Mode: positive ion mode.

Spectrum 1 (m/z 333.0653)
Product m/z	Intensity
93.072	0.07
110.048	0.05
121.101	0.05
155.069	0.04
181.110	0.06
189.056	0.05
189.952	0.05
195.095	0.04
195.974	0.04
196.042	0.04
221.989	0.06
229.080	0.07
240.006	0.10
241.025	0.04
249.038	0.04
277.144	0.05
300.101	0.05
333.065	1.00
Tentatively Sulfadimethoxine, COc1cc(NS(=O)(=O)c2ccc(N)cc2)nc(OC)n1 (C12H14N4O4S, [M+Na]+). Another ion of the same compound would help confirm this. RT 3.7 min.
Assigned peaks: 93.072 C7H9+ | 181.110 C8H13N4O+ | 229.080 C11H14N2NaS+ | 240.006 C6H7N3NaO4S+ (C6H7N lost) | 333.065 C12H14N4NaO4S+ (precursor)

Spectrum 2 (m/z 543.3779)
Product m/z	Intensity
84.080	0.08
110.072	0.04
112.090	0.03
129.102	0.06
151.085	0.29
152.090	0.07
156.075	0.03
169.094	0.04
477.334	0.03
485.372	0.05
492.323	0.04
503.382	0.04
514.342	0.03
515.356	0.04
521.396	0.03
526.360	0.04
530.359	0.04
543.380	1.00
Likely Lys-CDCA, CC(CCC(=O)NC(CCCCN)C(=O)O)C1CCC2C3C(O)CC4CC(O)CCC4(C)C3CCC12C or a close isomer (C30H52N2O5, [M+Na]+). Class: Steroids and steroid derivatives. This scan alone may not settle the call. RT 3.8 min.
Assigned peaks: 84.080 C5H10N+ | 129.102 C6H13N2O+ | 151.085 C6H12N2NaO+ | 543.380 C30H52N2NaO5+ (precursor)

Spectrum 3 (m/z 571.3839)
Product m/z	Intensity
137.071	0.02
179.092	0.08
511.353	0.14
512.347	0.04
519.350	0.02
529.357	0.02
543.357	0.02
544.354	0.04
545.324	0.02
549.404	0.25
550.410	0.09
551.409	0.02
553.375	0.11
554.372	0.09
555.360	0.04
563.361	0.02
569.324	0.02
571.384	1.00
Composition C30H52N4NaO5+; not identified further. RT 3.8 min.

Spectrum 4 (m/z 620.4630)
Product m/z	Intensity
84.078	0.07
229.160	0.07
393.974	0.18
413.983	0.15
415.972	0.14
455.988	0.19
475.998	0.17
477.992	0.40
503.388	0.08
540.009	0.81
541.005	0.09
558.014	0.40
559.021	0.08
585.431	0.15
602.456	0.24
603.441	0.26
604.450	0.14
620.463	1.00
Composition C35H62N3O6+; not identified further. This scan alone may not settle the call. Much of the strong signal is not assigned to this ion. RT 3.9 min.

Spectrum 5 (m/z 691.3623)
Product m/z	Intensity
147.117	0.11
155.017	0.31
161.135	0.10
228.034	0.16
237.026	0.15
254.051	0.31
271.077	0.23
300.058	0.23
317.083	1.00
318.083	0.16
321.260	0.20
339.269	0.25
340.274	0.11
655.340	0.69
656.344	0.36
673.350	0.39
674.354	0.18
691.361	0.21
Candidate ion formulas, none certain: C40H49F2N2O6+ 0.50. Neutral losses: H2O to 673.350, 2 H2O to 655.340. RT 4.0 min.

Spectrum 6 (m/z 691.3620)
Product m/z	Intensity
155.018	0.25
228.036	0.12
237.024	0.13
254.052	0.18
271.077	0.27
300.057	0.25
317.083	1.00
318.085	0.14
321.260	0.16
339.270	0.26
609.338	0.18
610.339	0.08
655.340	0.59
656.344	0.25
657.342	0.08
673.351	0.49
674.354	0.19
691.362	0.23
Candidate ion formulas, none certain: C39H51N2O9+ 0.19. Neutral losses: H2O to 673.351, 2 H2O to 655.340. RT 4.1 min.

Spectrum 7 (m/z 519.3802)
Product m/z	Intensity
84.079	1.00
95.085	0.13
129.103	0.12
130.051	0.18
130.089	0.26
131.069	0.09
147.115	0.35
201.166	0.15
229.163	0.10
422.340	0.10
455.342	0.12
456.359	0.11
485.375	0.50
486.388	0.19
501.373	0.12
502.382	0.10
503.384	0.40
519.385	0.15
Composition C30H51N2O5+; not identified further. RT 4.1 min.

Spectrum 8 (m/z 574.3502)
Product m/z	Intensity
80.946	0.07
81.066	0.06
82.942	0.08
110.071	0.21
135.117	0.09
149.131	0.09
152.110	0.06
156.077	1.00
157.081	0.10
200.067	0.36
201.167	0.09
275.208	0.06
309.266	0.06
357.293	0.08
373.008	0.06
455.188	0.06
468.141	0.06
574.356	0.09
Tentative composition C31H48N3O7+. RT 4.2 min.
Assigned peaks: 110.071 C5H8N3+ | 135.117 C10H15+ | 149.131 C6H17N2O2+ | 156.077 C6H10N3O2+ | 200.067 C7H10N3O4+ | 201.167 C15H21+ | 357.293 C23H37N2O+ | 574.356 C31H48N3O7+ (precursor)

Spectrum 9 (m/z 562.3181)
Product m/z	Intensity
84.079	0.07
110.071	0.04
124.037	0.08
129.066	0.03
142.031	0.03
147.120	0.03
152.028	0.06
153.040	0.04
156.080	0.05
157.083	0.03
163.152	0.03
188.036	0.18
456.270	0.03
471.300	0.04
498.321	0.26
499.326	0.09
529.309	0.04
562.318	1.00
Tentative composition C29H49NNaO6S+. RT 4.3 min.
Assigned peaks: 124.037 C4H7NNaO2+ | 147.120 C8H19S+ | 153.040 C4H9O6+ | 156.080 C9H11NNa+ | 562.318 C29H49NNaO6S+ (precursor)
Candidates for C29H49NO6S [M+Na]+, with the chance of each: CC(CCC(=O)N1CCCC(S(=O)(=O)O)C1)C1CCC2C3CCC4CC(O)CCC4(C)C3CC(O)C12C: 8% | CC(CCC(=O)N1CCC(S(=O)(=O)O)CC1)C1CCC2C3CCC4CC(O)CCC4(C)C3CC(O)C12C: 6% | CC(CCC(=O)N1CCCC1CS(=O)(=O)O)C1CCC2C3CCC4CC(O)CCC4(C)C3CC(O)C12C: 5% | none of these: 81%

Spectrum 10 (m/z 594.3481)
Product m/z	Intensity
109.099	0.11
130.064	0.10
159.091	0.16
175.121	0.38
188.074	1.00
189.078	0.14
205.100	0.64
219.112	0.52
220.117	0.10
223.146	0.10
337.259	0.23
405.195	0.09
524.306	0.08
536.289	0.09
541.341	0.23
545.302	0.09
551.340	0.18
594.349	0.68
Candidate ion formulas, none certain: C30H54NNaO7P+ 0.16. Neutral losses: HNCO to 551.340. RT 4.4 min.

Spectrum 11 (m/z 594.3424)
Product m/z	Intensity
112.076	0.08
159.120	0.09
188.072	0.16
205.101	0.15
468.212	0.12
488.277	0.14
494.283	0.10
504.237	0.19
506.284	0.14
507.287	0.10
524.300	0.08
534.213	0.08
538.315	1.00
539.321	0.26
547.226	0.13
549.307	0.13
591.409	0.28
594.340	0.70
[M+Na]+ of C33H49NO7; a weak lead is Ldopa-udca, CC(CCC(=O)NC(Cc1ccc(O)c(O)c1)C(=O)O)C1CCC2C3C(O)CC4CC(O)CCC4(C)C3CCC12C or something close to it. This scan alone may not settle the call. RT 4.6 min.
Assigned peaks: 112.076 C6H10NO+ | 188.072 C11H10NO2+ | 488.277 C29H39NNaO4+ | 594.340 C33H49NNaO7+ (precursor)
Candidates for C33H49NO7 [M+Na]+, with the chance of each: Ldopa-udca, CC(CCC(=O)NC(Cc1ccc(O)c(O)c1)C(=O)O)C1CCC2C3C(O)CC4CC(O)CCC4(C)C3CCC12C: 27% | none of these: 73%

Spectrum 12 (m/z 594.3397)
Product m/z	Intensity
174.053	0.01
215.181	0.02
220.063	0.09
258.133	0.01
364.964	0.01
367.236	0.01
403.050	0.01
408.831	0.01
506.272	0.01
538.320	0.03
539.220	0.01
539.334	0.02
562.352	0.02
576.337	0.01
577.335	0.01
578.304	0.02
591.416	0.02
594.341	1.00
Likely Ldopa-udca, CC(CCC(=O)NC(Cc1ccc(O)c(O)c1)C(=O)O)C1CCC2C3C(O)CC4CC(O)CCC4(C)C3CCC12C or a close isomer (C33H49NO7, [M+Na]+). This scan alone may not settle the call. RT 4.7 min.
Assigned peaks: 174.053 C8H9NNaO2+ | 220.063 C11H10NO4+ | 576.337 C33H47NNaO6+ (H2O lost) | 594.341 C33H49NNaO7+ (precursor)
Candidates for C33H49NO7 [M+Na]+, with the chance of each: Ldopa-udca, CC(CCC(=O)NC(Cc1ccc(O)c(O)c1)C(=O)O)C1CCC2C3C(O)CC4CC(O)CCC4(C)C3CCC12C: 30% | none of these: 70%

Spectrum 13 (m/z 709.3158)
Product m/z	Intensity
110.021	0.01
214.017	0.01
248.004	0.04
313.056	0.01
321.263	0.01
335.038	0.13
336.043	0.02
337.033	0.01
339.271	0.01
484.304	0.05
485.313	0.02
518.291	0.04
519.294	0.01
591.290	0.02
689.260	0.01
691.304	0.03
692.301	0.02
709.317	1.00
Candidate ion formulas, none certain: C32H50N2NaO14+ 0.25; C35H49O15+ 0.15. Neutral losses: H2O to 691.304. RT 5.1 min.

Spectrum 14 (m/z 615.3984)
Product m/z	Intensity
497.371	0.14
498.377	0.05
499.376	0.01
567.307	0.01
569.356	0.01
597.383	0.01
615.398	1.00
Tentative composition C33H56N2NaO7+. RT 5.2 min.
Assigned peaks: 569.356 C31H50N2NaO6+ (C2H6O lost) | 615.398 C33H56N2NaO7+ (precursor)

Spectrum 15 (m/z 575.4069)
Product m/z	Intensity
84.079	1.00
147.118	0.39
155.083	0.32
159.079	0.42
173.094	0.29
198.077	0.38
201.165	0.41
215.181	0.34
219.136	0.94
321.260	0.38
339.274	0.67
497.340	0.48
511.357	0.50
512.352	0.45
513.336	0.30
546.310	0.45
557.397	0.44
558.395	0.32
Neutral losses: H2O to 557.397. Fragments with one fitting formula: 147.118 C11H15+. RT 5.2 min.

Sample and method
Instrument: maXis
Study design: Synthetic mixtures of conjugated bile acids were made by coupling bile acids with amino acids and analysed by LC-MS/MS to build reference spectra. These standards support reverse metabolomics searches of public data. There are no biological groups to compare.
Material: synthetic conjugated bile acid mixture (bile acids CA, CDCA, DCA, HDCA, UDCA, muricholic acids with amino acids)
Method: maXis Q-ToF LC-MS/MS
Run type: standard
Dataset: Synthetic Conjugated Bile Acid Mixtures qtof
